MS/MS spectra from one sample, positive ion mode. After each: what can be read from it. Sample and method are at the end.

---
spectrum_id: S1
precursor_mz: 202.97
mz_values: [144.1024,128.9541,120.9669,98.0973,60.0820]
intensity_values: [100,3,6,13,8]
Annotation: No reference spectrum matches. No formula scored well. tR 15.1 min.

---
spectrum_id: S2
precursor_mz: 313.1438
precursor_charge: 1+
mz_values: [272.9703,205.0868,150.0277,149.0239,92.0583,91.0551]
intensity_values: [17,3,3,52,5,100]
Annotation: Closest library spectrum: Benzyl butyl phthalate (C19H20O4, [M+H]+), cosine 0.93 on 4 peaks; too weak to name it. No formula scored well. Low-mass fragments fit 91.0551 C7H7+. tR 15.1 min.

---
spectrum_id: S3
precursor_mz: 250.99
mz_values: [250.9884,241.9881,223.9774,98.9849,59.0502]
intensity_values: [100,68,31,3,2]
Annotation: Reads as inorganic or metal-containing ion. Confidence 0.80. tR 15.1 min.

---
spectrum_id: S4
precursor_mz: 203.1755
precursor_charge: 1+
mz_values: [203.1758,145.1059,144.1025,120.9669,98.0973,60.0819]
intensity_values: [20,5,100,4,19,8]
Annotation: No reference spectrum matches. No formula scored well. Low-mass fragments fit 144.1025 C7H14NO2+, 98.0973 C6H12N+. tR 15.2 min.

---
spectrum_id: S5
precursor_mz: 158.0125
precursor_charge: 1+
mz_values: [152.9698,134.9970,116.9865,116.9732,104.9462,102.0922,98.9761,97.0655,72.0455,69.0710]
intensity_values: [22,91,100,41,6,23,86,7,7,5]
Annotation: Reads as inorganic or metal-containing ion. Confidence 0.80. tR 15.2 min.

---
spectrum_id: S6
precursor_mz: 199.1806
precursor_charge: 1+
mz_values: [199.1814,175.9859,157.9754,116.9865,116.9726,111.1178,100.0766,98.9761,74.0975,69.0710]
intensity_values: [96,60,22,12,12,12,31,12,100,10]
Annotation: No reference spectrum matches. No formula scored well. Low-mass fragments fit 111.1178 C8H15+, 100.0766 C5H10NO+. tR 15.3 min.

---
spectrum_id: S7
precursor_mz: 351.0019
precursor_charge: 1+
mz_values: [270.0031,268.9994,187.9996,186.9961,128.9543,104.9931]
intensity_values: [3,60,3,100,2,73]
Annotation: Probably not a sample metabolite as such: salt cluster ion, C8H12O8Na5+. Confidence 0.88. tR 15.4 min.

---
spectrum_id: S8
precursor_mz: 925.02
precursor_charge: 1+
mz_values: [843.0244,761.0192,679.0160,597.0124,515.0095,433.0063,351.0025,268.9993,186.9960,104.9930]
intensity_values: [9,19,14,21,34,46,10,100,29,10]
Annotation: Probably not a sample metabolite as such: salt cluster ion, C22H33O22Na12+. Confidence 0.71. tR 15.5 min.

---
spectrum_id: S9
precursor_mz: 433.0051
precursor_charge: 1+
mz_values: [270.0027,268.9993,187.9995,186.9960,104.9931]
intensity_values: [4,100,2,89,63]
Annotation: Probably not a sample metabolite as such: salt cluster ion, C10H15O10Na6+. Confidence 0.83. tR 15.6 min.

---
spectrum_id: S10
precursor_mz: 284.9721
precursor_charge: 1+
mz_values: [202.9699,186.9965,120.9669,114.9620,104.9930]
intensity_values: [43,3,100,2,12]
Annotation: Reads as inorganic or metal-containing ion. Confidence 0.80. tR 15.7 min.

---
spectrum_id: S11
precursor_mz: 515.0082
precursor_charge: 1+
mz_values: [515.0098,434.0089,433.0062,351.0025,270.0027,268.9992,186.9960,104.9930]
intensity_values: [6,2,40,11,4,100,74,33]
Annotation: Probably not a sample metabolite as such: salt cluster ion, C12H18O12Na7+. Confidence 0.92. tR 15.8 min.

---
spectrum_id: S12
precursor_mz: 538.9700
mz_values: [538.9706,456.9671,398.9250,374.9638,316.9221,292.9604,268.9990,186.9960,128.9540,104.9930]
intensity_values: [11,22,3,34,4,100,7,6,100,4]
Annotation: Reads as inorganic or metal-containing ion. Confidence 0.80. tR 15.8 min.

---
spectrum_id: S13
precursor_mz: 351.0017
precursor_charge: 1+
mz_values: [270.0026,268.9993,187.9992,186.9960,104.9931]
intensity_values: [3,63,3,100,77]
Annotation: Probably not a sample metabolite as such: salt cluster ion, C8H12O8Na5+. Confidence 0.88. tR 15.9 min.

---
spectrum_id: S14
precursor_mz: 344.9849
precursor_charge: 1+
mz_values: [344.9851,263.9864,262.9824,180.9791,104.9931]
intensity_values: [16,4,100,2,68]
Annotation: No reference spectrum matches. No formula scored well. tR 15.9 min.

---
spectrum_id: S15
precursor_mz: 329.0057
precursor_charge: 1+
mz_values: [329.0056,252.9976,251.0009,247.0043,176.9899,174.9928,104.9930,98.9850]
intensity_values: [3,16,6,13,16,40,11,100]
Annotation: Tentative composition C9H19Cl3O4P+. The selected precursor is its M+2 isotope peak. tR 16.0 min.

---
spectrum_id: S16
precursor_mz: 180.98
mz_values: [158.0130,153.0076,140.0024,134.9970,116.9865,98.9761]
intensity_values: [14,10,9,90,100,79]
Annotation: Probably not a sample metabolite as such: calcium adduct ion, CaC4H3N3O3+. Confidence 0.65. tR 16.1 min.

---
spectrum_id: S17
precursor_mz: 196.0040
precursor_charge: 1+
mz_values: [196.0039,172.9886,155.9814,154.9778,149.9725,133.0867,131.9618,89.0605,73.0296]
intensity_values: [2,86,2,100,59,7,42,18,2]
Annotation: Reads as inorganic or metal-containing ion. Confidence 0.80. tR 16.2 min.

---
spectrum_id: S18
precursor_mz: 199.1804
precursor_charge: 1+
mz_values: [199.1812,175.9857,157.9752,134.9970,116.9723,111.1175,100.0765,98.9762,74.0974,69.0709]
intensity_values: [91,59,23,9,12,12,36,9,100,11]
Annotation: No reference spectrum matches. No formula scored well. Low-mass fragments fit 111.1175 C8H15+, 100.0765 C5H10NO+. tR 16.2 min.

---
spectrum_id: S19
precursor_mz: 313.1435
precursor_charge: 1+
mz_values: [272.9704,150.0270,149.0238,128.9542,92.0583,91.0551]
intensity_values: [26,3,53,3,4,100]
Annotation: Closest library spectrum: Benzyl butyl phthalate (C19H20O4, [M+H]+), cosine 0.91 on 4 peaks; too weak to name it. No formula scored well. Low-mass fragments fit 91.0551 C7H7+. tR 16.2 min.

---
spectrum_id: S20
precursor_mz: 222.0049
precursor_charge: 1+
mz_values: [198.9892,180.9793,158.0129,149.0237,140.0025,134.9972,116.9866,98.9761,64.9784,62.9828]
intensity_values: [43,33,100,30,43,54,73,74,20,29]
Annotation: Probably not a sample metabolite as such: calcium adduct ion, CaC6H9NO4Na+. Confidence 0.94. tR 16.5 min.

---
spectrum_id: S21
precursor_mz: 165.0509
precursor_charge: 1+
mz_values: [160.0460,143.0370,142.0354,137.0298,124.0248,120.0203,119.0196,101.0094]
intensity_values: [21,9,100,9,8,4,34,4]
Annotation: Probably not a sample metabolite as such: magnesium adduct ion, MgC6H9N2O2+. Confidence 0.94. tR 16.5 min.

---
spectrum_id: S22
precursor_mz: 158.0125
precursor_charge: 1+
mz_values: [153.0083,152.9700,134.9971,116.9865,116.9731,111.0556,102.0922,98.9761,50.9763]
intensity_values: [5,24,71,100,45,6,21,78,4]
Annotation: Reads as inorganic or metal-containing ion. Confidence 0.80. tR 16.6 min.

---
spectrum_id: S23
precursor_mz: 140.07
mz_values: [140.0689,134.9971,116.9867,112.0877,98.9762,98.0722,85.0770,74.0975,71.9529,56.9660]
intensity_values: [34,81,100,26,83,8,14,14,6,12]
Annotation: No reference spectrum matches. No formula scored well. tR 16.7 min.

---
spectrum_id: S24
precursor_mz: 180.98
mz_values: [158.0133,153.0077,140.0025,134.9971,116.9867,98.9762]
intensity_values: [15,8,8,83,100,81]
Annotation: Probably not a sample metabolite as such: calcium adduct ion, CaC4H3N3O3+. Confidence 0.65. tR 16.8 min.

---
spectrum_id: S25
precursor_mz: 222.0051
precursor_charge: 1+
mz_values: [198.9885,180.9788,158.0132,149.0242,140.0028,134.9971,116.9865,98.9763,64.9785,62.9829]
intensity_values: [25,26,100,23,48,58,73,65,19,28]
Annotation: Probably not a sample metabolite as such: calcium adduct ion, CaC6H9NO4Na+. Confidence 0.94. tR 16.9 min.

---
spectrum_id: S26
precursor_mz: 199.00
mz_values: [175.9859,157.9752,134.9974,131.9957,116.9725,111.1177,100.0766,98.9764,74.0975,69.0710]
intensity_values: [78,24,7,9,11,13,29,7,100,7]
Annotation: Reads as metal adduct ion. Confidence 0.70. tR 16.9 min.

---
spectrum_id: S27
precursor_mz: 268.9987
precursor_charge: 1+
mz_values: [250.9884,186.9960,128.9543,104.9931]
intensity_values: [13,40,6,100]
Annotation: Probably not a sample metabolite as such: salt cluster ion, C6H9O6Na4+. Confidence 0.97. tR 17.0 min.

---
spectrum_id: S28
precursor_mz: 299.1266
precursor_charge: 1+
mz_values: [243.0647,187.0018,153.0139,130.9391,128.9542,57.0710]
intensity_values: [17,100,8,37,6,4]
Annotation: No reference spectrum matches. No formula scored well. tR 17.0 min.

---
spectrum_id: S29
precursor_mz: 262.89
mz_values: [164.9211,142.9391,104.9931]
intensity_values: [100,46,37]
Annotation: Reads as inorganic or metal-containing ion. Confidence 0.80. tR 17.2 min.

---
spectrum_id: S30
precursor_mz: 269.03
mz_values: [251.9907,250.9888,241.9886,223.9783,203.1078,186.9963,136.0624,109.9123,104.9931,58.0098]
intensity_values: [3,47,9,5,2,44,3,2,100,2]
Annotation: Reads as inorganic or metal-containing ion. Confidence 0.80. tR 17.2 min.

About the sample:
Sample origin: Avena barbata
Mass spectrometer: Q Exactive
Preparation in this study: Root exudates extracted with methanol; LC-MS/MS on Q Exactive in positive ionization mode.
Run details: time: 12 weeks; method: positive mode, MS/MS, Q Exactive; setting: hydroponic culture; material: root exudate; extract: methanol
Dataset: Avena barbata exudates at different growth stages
Tags: Plant exudates, LCMS, Avena
MassIVE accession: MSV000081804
